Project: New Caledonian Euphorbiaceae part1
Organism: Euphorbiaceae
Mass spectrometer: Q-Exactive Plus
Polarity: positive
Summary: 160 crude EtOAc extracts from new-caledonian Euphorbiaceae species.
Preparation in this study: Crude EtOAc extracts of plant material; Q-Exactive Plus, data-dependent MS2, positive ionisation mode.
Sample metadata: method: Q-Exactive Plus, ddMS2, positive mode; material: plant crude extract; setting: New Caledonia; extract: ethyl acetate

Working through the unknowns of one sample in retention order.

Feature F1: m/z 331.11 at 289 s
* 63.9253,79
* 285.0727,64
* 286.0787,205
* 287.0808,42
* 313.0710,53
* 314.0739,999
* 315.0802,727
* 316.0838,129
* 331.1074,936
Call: Unassigned.

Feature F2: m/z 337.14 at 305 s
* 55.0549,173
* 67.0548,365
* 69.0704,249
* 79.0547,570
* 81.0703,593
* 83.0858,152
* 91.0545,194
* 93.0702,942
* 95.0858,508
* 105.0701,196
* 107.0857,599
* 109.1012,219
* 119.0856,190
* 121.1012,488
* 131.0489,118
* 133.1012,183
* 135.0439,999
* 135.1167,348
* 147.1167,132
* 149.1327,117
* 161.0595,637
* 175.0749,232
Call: Fragments with one fitting formula: 149.1327 C11H17+, 147.1167 C11H15+, 119.0856 C9H11+, 109.1012 C8H13+, 107.0857 C8H11+, 105.0701 C8H9+, 95.0858 C7H11+, 93.0702 C7H9+, 91.0545 C7H7+, 83.0858 C6H11+, 81.0703 C6H9+, 79.0547 C6H7+, 69.0704 C5H9+, 67.0548 C5H7+, 55.0549 C4H7+. Commonly read as 91.0545 (benzyl or tropylium), though other structures fit.

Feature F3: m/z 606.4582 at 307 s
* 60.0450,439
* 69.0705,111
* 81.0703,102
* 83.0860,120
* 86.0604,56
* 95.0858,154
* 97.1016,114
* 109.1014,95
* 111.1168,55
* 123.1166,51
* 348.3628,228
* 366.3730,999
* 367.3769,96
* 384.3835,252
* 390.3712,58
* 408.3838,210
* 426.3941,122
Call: Fragments with one fitting formula: 123.1166 C9H15+, 111.1168 C8H15+, 109.1014 C8H13+, 97.1016 C7H13+, 95.0858 C7H11+, 86.0604 C4H8NO+, 83.0860 C6H11+, 81.0703 C6H9+, 69.0705 C5H9+, 60.0450 C2H6NO+.

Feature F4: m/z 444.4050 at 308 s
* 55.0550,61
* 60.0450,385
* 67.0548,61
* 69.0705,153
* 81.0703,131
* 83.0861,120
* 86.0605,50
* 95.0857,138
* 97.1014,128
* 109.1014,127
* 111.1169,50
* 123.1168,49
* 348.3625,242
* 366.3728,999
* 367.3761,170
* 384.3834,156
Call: Fragments with one fitting formula: 109.1014 C8H13+, 97.1014 C7H13+, 95.0857 C7H11+, 86.0605 C4H8NO+, 83.0861 C6H11+, 81.0703 C6H9+, 69.0705 C5H9+, 67.0548 C5H7+, 60.0450 C2H6NO+, 55.0550 C4H7+.

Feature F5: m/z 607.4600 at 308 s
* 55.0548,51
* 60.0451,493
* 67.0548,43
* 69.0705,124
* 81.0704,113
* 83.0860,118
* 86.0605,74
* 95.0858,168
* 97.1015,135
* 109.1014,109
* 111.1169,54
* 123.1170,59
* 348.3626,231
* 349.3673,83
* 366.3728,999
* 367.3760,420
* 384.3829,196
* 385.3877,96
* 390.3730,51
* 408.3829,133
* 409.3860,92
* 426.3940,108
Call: Tentative composition C32H64NO9+. The selected precursor is its M+1 isotope peak. (p = 0.71)

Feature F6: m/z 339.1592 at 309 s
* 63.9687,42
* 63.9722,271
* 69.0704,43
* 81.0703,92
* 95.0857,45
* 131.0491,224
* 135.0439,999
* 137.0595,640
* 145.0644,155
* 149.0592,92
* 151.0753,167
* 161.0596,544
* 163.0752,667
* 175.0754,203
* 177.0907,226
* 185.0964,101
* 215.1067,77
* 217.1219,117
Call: Fragments with one fitting formula: 81.0703 C6H9+.

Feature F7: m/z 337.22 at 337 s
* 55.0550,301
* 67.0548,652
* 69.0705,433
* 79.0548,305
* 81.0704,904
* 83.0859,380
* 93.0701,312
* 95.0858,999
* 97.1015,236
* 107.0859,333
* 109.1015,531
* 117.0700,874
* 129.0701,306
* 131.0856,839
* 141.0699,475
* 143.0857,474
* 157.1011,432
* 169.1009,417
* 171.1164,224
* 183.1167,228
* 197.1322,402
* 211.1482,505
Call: Fragments with one fitting formula: 131.0856 C10H11+, 129.0701 C10H9+, 117.0700 C9H9+, 109.1015 C8H13+, 107.0859 C8H11+, 97.1015 C7H13+, 95.0858 C7H11+, 93.0701 C7H9+, 83.0859 C6H11+, 81.0704 C6H9+, 79.0548 C6H7+, 69.0705 C5H9+, 67.0548 C5H7+, 55.0550 C4H7+.

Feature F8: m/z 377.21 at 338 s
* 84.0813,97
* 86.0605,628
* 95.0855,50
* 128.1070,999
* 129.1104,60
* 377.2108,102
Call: Fragments with one fitting formula: 95.0855 C7H11+, 86.0605 C4H8NO+, 84.0813 C5H10N+.

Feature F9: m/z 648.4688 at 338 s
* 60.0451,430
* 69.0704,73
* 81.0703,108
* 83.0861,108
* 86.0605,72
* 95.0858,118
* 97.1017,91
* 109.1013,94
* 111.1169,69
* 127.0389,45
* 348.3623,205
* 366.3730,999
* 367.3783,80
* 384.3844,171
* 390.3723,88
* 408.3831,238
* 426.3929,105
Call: Fragments with one fitting formula: 111.1169 C8H15+, 109.1013 C8H13+, 97.1017 C7H13+, 95.0858 C7H11+, 86.0605 C4H8NO+, 83.0861 C6H11+, 81.0703 C6H9+, 69.0704 C5H9+, 60.0451 C2H6NO+.

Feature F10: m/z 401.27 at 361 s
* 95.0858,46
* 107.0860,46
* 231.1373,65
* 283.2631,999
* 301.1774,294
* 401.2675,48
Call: Unknown.

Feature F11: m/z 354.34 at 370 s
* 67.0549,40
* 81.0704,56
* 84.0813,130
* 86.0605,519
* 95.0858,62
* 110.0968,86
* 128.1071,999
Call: Fragments with one fitting formula: 110.0968 C7H12N+, 95.0858 C7H11+, 86.0605 C4H8NO+, 84.0813 C5H10N+, 81.0704 C6H9+.

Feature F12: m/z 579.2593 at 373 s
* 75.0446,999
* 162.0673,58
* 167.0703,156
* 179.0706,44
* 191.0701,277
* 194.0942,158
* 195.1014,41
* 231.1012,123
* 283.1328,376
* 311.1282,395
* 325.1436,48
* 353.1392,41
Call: Fragments with one fitting formula: 75.0446 C3H7O2+.

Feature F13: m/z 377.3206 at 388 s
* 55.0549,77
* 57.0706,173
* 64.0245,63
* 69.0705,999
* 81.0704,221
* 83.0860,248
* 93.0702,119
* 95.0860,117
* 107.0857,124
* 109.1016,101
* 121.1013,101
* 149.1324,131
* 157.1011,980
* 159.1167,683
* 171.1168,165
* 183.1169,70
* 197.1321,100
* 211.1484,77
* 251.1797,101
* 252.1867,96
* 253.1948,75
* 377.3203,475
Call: Fragments with one fitting formula: 171.1168 C13H15+, 159.1167 C12H15+, 157.1011 C12H13+, 149.1324 C11H17+, 109.1016 C8H13+, 107.0857 C8H11+, 95.0860 C7H11+, 93.0702 C7H9+, 83.0860 C6H11+, 81.0704 C6H9+, 69.0705 C5H9+, 57.0706 C4H9+, 55.0549 C4H7+.

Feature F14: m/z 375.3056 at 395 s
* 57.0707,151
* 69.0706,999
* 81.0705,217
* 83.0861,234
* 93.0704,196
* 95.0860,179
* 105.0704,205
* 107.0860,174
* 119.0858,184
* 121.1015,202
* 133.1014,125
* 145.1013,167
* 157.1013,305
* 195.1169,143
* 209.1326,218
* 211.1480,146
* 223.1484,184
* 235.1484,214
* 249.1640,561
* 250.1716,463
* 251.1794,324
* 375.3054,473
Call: Fragments with one fitting formula: 157.1013 C12H13+, 145.1013 C11H13+, 119.0858 C9H11+, 107.0860 C8H11+, 105.0704 C8H9+, 95.0860 C7H11+, 93.0704 C7H9+, 83.0861 C6H11+, 81.0705 C6H9+, 69.0706 C5H9+, 57.0707 C4H9+.

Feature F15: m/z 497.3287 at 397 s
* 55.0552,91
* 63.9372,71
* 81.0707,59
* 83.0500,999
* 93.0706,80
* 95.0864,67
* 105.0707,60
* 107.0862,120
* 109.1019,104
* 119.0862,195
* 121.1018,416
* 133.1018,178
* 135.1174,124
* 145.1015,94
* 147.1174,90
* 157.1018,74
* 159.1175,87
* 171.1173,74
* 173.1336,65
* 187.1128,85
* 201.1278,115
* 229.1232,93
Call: Fragments with one fitting formula: 173.1336 C13H17+, 171.1173 C13H15+, 159.1175 C12H15+, 157.1018 C12H13+, 147.1174 C11H15+, 145.1015 C11H13+, 119.0862 C9H11+, 109.1019 C8H13+, 107.0862 C8H11+, 105.0707 C8H9+, 95.0864 C7H11+, 93.0706 C7H9+, 83.0500 C5H7O+, 81.0707 C6H9+, 55.0552 C4H7+.

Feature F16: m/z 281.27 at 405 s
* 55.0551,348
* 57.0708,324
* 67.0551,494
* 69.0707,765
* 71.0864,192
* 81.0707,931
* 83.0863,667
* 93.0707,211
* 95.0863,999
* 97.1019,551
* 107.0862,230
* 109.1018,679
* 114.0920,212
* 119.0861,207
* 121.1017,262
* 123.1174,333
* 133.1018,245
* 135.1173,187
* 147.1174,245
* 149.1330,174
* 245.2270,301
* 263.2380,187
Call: Fragments with one fitting formula: 81.0707 C6H9+, 71.0864 C5H11+, 69.0707 C5H9+, 67.0551 C5H7+, 57.0708 C4H9+, 55.0551 C4H7+.

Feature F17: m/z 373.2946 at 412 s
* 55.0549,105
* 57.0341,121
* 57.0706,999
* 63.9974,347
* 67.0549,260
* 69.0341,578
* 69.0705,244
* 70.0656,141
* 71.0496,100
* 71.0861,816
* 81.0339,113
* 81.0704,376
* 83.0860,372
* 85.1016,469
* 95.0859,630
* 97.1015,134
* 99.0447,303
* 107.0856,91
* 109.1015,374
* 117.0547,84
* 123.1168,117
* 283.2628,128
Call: Fragments with one fitting formula: 123.1168 C9H15+, 117.0547 C5H9O3+, 109.1015 C8H13+, 107.0856 C8H11+, 99.0447 C5H7O2+, 97.1015 C7H13+, 95.0859 C7H11+, 85.1016 C6H13+, 83.0860 C6H11+, 81.0704 C6H9+, 81.0339 C5H5O+, 71.0861 C5H11+, 71.0496 C4H7O+, 70.0656 C4H8N+, 69.0705 C5H9+, 69.0341 C4H5O+, 67.0549 C5H7+, 57.0706 C4H9+, 57.0341 C3H5O+, 55.0549 C4H7+.

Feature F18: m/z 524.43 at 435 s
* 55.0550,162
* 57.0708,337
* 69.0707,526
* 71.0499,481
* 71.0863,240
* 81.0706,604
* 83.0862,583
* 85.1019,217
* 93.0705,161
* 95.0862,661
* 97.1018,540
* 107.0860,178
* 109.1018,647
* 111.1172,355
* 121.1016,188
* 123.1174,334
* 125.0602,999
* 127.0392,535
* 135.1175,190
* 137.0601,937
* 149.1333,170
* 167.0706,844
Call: Fragments with one fitting formula: 149.1333 C11H17+, 125.0602 C7H9O2+, 123.1174 C9H15+, 111.1172 C8H15+, 109.1018 C8H13+, 107.0860 C8H11+, 97.1018 C7H13+, 95.0862 C7H11+, 93.0705 C7H9+, 85.1019 C6H13+, 83.0862 C6H11+, 81.0706 C6H9+, 71.0863 C5H11+, 71.0499 C4H7O+, 69.0707 C5H9+, 57.0708 C4H9+, 55.0550 C4H7+.

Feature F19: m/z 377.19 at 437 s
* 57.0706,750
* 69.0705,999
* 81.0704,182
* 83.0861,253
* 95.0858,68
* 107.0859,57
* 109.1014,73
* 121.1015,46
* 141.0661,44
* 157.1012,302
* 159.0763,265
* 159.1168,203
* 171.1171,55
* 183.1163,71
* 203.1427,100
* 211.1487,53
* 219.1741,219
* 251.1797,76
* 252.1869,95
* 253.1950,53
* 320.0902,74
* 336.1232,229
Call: Fragments with one fitting formula: 171.1171 C13H15+, 159.1168 C12H15+, 159.0763 C6H11N2O3+, 157.1012 C12H13+, 109.1014 C8H13+, 107.0859 C8H11+, 95.0858 C7H11+, 83.0861 C6H11+, 81.0704 C6H9+, 69.0705 C5H9+, 57.0706 C4H9+.

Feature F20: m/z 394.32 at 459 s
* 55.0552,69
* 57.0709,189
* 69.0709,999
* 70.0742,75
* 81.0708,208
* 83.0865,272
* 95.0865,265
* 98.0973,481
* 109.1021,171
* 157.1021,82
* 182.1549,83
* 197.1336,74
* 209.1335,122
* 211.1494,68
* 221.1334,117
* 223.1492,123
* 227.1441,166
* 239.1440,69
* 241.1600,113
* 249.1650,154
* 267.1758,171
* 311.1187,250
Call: Tentative composition C28H41O+. The selected precursor is its M+1 isotope peak. (p = 0.54)

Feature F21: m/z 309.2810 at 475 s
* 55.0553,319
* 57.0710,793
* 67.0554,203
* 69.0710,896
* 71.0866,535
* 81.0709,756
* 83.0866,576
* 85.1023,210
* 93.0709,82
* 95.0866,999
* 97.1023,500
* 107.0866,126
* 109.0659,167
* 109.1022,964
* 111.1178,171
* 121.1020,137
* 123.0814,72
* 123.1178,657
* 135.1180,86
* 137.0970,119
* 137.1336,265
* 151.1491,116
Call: Fragments with one fitting formula: 151.1491 C11H19+, 137.1336 C10H17+, 137.0970 C9H13O+, 123.1178 C9H15+, 123.0814 C8H11O+, 111.1178 C8H15+, 109.1022 C8H13+, 109.0659 C7H9O+, 107.0866 C8H11+, 97.1023 C7H13+, 95.0866 C7H11+, 93.0709 C7H9+, 83.0866 C6H11+, 81.0709 C6H9+.

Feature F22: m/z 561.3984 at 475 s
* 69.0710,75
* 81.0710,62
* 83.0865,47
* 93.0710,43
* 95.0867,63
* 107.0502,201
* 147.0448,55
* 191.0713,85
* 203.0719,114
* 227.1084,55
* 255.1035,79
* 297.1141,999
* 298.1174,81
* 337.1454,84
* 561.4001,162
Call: Fragments with one fitting formula: 107.0502 C7H7O+, 81.0710 C6H9+.
